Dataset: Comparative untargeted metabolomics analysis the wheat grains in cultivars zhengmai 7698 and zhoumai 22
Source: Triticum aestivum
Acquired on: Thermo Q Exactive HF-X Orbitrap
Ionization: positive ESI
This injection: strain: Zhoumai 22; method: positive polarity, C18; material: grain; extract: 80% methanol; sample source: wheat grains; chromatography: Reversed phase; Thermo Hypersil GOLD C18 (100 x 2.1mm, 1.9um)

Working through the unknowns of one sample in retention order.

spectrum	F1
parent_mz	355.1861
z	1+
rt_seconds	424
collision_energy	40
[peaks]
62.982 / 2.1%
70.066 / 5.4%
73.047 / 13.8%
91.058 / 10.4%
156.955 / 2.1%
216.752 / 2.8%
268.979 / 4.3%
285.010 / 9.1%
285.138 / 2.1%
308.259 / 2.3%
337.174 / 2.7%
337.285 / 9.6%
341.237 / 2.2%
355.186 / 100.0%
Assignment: Reads as metal adduct ion.

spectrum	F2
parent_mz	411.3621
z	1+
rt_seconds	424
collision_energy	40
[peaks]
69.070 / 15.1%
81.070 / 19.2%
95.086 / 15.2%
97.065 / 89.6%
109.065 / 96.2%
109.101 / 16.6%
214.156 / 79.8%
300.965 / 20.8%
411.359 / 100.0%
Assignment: Ion formula probably C29H47O+. Class: Steroids and steroid derivatives. The spectrum may be mixed.
Assigned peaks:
69.070 C5H9+
81.070 C6H9+
95.086 C7H11+
97.065 C6H9O+
109.065 C7H9O+
109.101 C8H13+
411.359 C29H47O+ precursor
Structure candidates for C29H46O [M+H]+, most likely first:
0.20 Stigmasta-4,22-dien-3-one, CCC(C=CC(C)C1CCC2C3CCC4=CC(=O)CCC4(C)C3CCC12C)C(C)C
0.09 CCC(=CCC(C)C)C(C)C1CCC2C3CCC4=CC(=O)CCC4(C)C3CCC12C
0.08 CC(C)=C(C)CCC(C)C1CCC2C3C(C)CC4=CC(=O)CCC4(C)C3CCC12C
0.07 C=C(CCC(C)C1CCC2C3CCC4=CC(=O)CCC4(C)C3CCC12C)C(C)(C)C
0.06 C=C(C)C(C)(C)CCC(C)C1CCC2C3CCC4=CC(=O)CCC4(C)C3CCC12C
0.50 other

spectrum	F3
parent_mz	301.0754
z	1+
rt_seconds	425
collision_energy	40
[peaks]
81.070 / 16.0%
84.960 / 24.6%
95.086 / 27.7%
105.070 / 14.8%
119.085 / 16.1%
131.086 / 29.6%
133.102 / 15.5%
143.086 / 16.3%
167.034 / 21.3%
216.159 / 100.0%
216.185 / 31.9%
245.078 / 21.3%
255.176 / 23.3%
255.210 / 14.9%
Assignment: Small ions: 143.086 C11H11+, 133.102 C10H13+, 131.086 C10H11+, 119.085 C9H11+, 105.070 C8H9+, 95.086 C7H11+, 81.070 C6H9+. Formula: undetermined. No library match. The spectrum may be mixed.

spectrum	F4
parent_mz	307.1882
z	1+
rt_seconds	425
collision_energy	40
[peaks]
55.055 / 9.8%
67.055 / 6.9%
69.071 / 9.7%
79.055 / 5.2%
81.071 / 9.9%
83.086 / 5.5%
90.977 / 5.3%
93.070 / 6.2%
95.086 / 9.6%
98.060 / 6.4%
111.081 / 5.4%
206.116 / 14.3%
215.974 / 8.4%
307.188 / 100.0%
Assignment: Ion formula probably C16H28NaO4+. The spectrum may be mixed.
Assigned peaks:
55.055 C4H7+
67.055 C5H7+
69.071 C5H9+
79.055 C6H7+
81.071 C6H9+
83.086 C6H11+
93.070 C7H9+
95.086 C7H11+
111.081 C7H11O+
307.188 C16H28NaO4+ precursor

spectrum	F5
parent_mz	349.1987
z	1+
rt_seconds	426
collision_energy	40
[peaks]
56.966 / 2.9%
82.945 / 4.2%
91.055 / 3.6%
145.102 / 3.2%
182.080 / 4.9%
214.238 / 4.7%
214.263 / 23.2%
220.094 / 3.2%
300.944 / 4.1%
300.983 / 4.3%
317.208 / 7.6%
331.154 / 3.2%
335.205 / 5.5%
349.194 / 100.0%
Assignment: Small ions: 145.102 C11H13+, 91.055 C7H7+. Formula: undetermined. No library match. The spectrum may be mixed.

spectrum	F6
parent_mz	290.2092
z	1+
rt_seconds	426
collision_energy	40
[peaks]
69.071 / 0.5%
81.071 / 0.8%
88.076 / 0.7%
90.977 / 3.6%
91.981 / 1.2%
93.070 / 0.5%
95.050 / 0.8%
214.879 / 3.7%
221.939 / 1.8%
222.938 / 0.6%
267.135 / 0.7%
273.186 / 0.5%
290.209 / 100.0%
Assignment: Small ions: 95.050 C6H7O+, 93.070 C7H9+, 88.076 C4H10NO+, 81.071 C6H9+, 69.071 C5H9+. Formula: undetermined. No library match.

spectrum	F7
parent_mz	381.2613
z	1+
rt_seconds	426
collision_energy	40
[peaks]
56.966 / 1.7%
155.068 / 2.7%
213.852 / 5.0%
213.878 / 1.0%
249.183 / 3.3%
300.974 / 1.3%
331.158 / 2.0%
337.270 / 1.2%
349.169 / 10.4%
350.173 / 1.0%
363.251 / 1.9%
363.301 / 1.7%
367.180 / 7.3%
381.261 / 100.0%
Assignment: Composition C20H38NaO5+; not identified further. This scan alone may not settle the call.

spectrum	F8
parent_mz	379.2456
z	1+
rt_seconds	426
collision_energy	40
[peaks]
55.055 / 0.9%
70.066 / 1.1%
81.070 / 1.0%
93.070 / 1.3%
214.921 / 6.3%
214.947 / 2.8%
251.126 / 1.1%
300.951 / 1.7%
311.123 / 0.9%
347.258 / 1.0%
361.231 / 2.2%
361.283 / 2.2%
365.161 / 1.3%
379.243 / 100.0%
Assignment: Small ions: 93.070 C7H9+, 81.070 C6H9+, 70.066 C4H8N+, 55.055 C4H7+. Formula: undetermined. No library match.

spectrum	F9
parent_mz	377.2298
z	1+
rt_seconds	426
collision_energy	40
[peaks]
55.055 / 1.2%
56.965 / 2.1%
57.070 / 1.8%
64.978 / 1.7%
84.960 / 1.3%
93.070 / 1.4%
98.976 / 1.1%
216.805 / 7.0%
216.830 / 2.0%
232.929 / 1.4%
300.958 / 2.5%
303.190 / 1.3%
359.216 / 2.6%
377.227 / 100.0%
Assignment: Small ions: 93.070 C7H9+, 57.070 C4H9+, 55.055 C4H7+. Formula: undetermined. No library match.

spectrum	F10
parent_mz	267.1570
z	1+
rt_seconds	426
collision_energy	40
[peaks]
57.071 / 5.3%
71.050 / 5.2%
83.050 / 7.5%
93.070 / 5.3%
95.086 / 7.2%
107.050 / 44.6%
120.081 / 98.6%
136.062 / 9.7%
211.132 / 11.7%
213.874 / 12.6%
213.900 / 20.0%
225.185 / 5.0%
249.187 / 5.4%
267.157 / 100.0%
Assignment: Small ions: 136.062 C5H6N5+, 120.081 C8H10N+, 95.086 C7H11+, 83.050 C5H7O+, 71.050 C4H7O+, 57.071 C4H9+. Formula candidates: C11H19N6O2+, score 0.09. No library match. The spectrum may be mixed.

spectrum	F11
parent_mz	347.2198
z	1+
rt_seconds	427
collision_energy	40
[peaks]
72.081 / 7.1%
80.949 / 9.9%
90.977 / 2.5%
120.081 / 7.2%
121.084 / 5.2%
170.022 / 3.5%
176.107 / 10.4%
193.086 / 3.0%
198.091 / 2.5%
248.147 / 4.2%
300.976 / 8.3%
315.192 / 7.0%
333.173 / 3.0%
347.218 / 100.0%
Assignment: Small ions: 120.081 C8H10N+, 72.081 C4H10N+. Formula: undetermined. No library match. The spectrum may be mixed.

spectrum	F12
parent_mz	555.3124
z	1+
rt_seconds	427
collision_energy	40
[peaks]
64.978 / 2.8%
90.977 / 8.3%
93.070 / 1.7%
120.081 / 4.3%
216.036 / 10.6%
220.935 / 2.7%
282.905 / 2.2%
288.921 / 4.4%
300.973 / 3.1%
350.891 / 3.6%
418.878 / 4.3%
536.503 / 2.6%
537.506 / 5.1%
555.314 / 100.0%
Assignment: Small ions: 120.081 C8H10N+, 93.070 C7H9+. Formula: undetermined. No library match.

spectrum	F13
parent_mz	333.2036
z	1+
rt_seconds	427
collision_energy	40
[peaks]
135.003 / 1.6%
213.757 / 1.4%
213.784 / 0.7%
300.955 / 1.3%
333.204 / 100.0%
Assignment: Ion formula probably C18H30NaO4+. This scan alone may not settle the call.

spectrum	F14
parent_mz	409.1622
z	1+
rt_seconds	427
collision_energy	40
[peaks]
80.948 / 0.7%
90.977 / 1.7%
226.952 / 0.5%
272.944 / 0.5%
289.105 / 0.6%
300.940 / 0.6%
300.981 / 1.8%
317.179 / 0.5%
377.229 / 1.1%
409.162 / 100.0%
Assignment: Ion formula probably C22H26NaO6+. This scan alone may not settle the call.

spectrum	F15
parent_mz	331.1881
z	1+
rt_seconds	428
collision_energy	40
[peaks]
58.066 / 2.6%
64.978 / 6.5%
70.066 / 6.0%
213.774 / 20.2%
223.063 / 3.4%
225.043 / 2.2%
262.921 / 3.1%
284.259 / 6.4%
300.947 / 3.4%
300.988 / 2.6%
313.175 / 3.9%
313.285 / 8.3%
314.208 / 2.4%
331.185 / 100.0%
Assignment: Small ions: 70.066 C4H8N+, 58.066 C3H8N+. Formula: undetermined. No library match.

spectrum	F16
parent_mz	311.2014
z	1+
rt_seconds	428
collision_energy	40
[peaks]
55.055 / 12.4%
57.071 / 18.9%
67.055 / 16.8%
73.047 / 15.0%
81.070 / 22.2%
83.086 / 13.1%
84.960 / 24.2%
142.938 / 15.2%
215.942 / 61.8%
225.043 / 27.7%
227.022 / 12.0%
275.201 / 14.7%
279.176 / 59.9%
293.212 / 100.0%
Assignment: Losses from the precursor: CH4O to 279.176. Small ions: 83.086 C6H11+, 81.070 C6H9+, 67.055 C5H7+, 57.071 C4H9+, 55.055 C4H7+. Formula: undetermined. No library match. The spectrum may be mixed.

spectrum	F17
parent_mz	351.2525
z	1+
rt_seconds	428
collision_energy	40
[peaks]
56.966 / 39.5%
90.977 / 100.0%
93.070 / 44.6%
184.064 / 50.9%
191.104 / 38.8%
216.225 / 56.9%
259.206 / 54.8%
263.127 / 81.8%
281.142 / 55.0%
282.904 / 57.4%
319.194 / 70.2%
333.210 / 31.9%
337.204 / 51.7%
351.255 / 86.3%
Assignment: Small ions: 93.070 C7H9+. Formula: undetermined. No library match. The spectrum may be mixed.

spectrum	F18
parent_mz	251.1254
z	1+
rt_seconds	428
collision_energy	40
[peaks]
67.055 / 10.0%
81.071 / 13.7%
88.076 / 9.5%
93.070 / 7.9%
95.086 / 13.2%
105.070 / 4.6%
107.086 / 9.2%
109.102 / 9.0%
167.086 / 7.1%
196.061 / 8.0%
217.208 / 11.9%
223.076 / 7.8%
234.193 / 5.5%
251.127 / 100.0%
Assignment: Composition C12H20NaO4+; not identified further. This scan alone may not settle the call. The spectrum may be mixed.

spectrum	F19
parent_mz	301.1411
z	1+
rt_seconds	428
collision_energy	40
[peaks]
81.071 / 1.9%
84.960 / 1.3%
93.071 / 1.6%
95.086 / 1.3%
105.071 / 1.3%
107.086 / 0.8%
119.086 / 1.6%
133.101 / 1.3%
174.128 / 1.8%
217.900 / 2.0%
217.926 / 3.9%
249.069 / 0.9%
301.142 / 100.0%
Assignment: Ion formula probably C16H22NaO4+. This scan alone may not settle the call.

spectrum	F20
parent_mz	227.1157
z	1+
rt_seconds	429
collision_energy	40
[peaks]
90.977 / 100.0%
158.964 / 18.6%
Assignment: Composition C12H16N2NaO+; not identified further. This ion alone may not settle the call. Some main peaks are unassigned, so the spectrum may be mixed. The spectrum may be mixed.

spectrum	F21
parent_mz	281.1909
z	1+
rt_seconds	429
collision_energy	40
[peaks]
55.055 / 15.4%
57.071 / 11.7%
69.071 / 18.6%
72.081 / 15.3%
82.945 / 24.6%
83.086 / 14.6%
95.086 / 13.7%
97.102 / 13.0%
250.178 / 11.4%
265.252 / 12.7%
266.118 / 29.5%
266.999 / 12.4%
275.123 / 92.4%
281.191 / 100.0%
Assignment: Small ions: 97.102 C7H13+, 95.086 C7H11+, 83.086 C6H11+, 72.081 C4H10N+, 69.071 C5H9+, 57.071 C4H9+, 55.055 C4H7+. Formula: undetermined. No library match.

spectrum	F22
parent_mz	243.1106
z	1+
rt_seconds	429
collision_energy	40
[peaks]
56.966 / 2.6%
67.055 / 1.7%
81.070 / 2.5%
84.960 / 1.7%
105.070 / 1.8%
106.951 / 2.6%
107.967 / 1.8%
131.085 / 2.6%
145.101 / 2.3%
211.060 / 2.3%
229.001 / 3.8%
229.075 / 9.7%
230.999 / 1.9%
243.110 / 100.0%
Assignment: Small ions: 131.085 C10H11+, 105.070 C8H9+, 81.070 C6H9+, 67.055 C5H7+. Formula: undetermined. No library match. The spectrum may be mixed.

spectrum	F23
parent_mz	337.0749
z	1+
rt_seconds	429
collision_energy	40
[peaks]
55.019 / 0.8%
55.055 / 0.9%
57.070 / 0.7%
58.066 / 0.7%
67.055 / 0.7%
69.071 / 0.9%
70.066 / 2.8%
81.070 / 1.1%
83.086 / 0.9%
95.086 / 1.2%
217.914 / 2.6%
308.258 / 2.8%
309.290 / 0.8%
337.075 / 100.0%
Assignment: Small ions: 95.086 C7H11+, 83.086 C6H11+, 81.070 C6H9+, 70.066 C4H8N+, 69.071 C5H9+, 67.055 C5H7+, 58.066 C3H8N+, 57.070 C4H9+, 55.055 C4H7+, 55.019 C3H3O+. Formula: undetermined. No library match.

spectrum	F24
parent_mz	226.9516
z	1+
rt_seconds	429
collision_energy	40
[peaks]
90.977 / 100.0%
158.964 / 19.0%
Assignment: Reads as inorganic or metal-containing ion.

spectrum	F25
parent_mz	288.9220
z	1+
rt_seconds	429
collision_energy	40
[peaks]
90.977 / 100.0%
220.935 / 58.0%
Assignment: Reads as inorganic or metal-containing ion.

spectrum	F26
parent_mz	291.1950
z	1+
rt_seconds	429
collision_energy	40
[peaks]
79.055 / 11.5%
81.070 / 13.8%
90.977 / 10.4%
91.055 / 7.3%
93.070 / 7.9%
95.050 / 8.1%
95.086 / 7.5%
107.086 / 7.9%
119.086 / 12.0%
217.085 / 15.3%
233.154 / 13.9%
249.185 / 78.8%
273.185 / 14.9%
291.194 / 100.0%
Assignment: Losses from the precursor: C2H2O to 249.185. Formula candidates: C18H27O3+, score 0.94. Assuming C18H27O3+: main product ions: 273.185 C18H25O2+, 249.185 C16H25O2+, 233.154 C15H21O2+, 119.086 C9H11+, 107.086 C8H11+, 95.086 C7H11+, 95.050 C6H7O+, 93.070 C7H9+, 91.055 C7H7+, 81.070 C6H9+, 79.055 C6H7+. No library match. The spectrum may be mixed.

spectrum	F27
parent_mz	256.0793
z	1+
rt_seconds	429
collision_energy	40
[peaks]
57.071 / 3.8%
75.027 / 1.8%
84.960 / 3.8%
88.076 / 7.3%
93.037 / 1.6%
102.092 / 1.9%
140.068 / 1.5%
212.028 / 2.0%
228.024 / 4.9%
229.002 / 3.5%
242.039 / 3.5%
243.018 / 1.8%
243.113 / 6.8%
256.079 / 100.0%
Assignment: Small ions: 102.092 C5H12NO+, 88.076 C4H10NO+, 57.071 C4H9+. Formula: undetermined. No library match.

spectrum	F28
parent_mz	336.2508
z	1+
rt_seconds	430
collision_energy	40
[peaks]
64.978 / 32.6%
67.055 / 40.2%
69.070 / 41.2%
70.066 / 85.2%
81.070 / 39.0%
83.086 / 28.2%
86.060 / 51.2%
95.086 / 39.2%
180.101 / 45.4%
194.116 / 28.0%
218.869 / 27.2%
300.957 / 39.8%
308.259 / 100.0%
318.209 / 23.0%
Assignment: Composition C18H35NNaO3+; not identified further. This ion alone may not settle the call. The spectrum may be mixed.
Assigned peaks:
67.055 C5H7+
69.070 C5H9+
70.066 C4H8N+
81.070 C6H9+
83.086 C6H11+
86.060 C4H8NO+
95.086 C7H11+
180.101 C8H15NNaO2+
194.116 C9H17NNaO2+

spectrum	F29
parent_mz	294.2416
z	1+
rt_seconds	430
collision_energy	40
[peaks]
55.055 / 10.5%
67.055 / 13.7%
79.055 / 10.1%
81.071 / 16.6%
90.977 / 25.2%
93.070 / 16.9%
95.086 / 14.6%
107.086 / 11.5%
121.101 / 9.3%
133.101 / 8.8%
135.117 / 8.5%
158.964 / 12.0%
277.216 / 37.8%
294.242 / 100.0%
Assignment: Losses from the precursor: NH3 to 277.216. Small ions: 135.117 C10H15+, 133.101 C10H13+, 121.101 C9H13+, 107.086 C8H11+, 95.086 C7H11+, 93.070 C7H9+, 81.071 C6H9+, 79.055 C6H7+, 67.055 C5H7+, 55.055 C4H7+. Formula: undetermined. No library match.
